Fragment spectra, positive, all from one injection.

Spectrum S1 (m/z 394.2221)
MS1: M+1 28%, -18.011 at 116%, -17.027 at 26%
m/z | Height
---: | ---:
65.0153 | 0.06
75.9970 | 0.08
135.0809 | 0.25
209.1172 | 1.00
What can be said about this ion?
Likely Bisphenol A bis(2,3-dihydroxypropyl) ether, CC(C)(c1ccc(OCC(O)CO)cc1)c1ccc(OCC(O)CO)cc1 (C21H28O6, [M+NH4]+). Observed at 139 s.
Peak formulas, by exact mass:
- 209.1172 C12H17O3+ from *C(C)(C)c1ccc(OCC(O)CO)cc1
- 135.0809 C9H11O+
Ranked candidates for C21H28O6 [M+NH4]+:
- Bisphenol A bis(2,3-dihydroxypropyl) ether, CC(C)(c1ccc(OCC(O)CO)cc1)c1ccc(OCC(O)CO)cc1: 89%
- none of these: 11%

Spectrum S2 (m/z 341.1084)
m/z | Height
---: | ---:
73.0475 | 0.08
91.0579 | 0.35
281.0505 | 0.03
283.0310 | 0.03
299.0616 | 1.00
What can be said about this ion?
Reads as siloxane background ion. Observed at 140 s.

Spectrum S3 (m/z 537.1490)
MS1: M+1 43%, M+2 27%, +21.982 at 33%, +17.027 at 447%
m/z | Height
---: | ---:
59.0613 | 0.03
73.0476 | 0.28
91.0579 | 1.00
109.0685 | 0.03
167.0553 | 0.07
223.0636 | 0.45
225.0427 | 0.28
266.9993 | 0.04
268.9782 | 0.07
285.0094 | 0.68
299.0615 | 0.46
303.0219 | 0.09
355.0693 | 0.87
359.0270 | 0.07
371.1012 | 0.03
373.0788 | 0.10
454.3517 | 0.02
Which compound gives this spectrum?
Reads as siloxane background ion. Observed at 136 s.

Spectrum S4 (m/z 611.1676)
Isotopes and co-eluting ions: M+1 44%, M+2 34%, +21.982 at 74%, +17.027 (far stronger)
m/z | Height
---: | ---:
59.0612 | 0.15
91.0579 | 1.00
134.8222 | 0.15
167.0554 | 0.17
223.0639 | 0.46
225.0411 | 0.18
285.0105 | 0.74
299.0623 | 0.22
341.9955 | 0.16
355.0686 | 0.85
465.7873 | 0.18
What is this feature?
Reads as siloxane background ion. Observed at 135 s.

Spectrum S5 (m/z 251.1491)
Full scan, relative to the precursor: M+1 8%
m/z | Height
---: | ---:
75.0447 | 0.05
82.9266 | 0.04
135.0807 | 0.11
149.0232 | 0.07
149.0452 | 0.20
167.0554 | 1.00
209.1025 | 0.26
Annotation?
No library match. No confident formula. Mass differences fit C3H6 to 209.1025. Observed at 135 s.

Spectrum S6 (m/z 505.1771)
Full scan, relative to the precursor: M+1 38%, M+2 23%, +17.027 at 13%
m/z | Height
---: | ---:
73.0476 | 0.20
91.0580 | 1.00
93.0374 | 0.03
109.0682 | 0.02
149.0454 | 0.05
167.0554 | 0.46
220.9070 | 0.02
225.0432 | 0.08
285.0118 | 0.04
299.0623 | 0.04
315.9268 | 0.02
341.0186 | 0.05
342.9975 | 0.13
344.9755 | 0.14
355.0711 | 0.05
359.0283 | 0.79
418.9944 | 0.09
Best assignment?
Reads as siloxane background ion. Observed at 137 s.

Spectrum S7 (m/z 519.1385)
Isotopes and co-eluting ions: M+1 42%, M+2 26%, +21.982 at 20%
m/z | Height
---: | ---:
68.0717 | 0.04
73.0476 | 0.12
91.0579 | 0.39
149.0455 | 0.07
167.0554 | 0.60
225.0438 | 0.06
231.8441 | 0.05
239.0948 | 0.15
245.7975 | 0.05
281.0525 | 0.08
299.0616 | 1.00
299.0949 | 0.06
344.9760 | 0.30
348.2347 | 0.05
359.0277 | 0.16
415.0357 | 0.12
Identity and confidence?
Reads as siloxane background ion. Observed at 139 s.

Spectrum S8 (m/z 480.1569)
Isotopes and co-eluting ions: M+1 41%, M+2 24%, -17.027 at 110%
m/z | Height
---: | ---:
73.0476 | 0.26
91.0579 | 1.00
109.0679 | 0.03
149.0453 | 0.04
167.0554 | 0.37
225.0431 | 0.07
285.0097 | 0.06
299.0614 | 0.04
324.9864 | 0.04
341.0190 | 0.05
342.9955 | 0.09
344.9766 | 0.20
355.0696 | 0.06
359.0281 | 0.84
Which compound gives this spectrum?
Reads as siloxane background ion. Observed at 137 s.

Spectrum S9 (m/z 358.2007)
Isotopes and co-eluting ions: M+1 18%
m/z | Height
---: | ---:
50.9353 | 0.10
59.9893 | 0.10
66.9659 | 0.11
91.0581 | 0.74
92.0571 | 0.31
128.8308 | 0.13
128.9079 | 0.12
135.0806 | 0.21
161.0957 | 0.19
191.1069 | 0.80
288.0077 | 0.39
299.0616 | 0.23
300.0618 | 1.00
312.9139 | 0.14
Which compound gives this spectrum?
Ion formula C21H28NO4+; adduct and structure open. Some main peaks are unassigned, so the spectrum may be mixed. Observed at 135 s.

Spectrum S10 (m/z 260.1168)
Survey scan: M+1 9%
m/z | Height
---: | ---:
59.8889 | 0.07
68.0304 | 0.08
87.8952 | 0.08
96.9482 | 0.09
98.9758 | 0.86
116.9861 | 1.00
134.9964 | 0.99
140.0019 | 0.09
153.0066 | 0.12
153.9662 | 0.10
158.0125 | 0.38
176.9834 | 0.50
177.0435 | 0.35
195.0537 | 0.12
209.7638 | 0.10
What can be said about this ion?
Reads as calcium adduct ion (CaC10H22NO4+). Observed at 137 s.

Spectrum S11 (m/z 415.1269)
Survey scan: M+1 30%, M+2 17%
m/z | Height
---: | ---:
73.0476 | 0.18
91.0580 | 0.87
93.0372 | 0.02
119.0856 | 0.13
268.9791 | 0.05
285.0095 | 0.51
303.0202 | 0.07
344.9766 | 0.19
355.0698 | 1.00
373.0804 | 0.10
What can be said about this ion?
Reads as siloxane background ion. Observed at 135 s.

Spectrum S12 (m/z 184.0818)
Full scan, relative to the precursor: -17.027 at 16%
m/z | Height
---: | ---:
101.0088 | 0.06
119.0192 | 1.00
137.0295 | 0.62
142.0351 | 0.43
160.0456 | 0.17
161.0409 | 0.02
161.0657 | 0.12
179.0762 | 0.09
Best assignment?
Reads as magnesium adduct ion (MgC7H14NO3+). Observed at 138 s.

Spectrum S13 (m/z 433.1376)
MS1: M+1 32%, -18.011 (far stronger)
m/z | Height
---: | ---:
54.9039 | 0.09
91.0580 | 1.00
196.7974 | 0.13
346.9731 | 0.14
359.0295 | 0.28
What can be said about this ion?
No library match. Tentative formulas, best first: C25H22FN2O2S+ (39% of fragment height). Observed at 136 s.

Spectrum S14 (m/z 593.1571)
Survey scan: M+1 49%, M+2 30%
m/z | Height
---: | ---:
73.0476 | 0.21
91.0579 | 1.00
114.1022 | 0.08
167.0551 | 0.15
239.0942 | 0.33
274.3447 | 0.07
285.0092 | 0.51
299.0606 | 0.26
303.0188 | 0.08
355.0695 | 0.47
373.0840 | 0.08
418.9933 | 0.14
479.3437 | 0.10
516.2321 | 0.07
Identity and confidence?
Reads as siloxane background ion. Observed at 140 s.

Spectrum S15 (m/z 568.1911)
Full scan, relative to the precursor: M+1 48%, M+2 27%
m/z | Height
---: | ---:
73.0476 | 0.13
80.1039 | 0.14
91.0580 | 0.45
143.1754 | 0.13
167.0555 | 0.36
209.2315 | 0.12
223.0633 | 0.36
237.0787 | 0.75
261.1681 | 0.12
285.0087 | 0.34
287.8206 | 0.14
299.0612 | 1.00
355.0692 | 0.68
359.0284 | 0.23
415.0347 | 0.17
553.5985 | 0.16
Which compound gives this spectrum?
Reads as siloxane background ion. Observed at 141 s.

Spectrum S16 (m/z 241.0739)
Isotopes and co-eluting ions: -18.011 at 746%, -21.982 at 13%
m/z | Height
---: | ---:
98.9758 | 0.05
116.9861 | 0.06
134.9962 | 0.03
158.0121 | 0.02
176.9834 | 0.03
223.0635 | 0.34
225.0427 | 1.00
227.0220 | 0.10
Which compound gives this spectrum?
Reads as siloxane background ion. Observed at 141 s.

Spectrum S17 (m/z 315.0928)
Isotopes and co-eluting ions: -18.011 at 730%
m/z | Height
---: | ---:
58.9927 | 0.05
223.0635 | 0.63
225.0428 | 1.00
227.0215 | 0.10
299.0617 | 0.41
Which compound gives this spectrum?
Reads as siloxane background ion. Observed at 140 s.

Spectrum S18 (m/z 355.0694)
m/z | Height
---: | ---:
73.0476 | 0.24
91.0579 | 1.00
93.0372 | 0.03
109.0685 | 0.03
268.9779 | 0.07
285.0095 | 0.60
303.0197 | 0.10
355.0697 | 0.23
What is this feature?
Reads as siloxane background ion. Observed at 139 s.

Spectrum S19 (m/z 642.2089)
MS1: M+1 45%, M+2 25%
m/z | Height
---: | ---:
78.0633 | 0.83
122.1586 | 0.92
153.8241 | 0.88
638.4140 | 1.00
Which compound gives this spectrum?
Reads as siloxane background ion. A better scan would help confirm this. Observed at 138 s.

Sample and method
Source: Homo sapiens
MS platform: Thermo Scientific Q Exactive Orbitrap
Study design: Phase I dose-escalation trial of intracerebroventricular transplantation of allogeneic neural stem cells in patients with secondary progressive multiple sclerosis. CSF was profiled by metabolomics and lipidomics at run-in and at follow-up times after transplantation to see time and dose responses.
This injection: material: cerebrospinal fluid; treatment: intracerebroventricular transplantation of allogeneic neural stem cells; time: 12 months after transplantation; clinical group: secondary progressive multiple sclerosis; method: lipidomics positive mode
Study: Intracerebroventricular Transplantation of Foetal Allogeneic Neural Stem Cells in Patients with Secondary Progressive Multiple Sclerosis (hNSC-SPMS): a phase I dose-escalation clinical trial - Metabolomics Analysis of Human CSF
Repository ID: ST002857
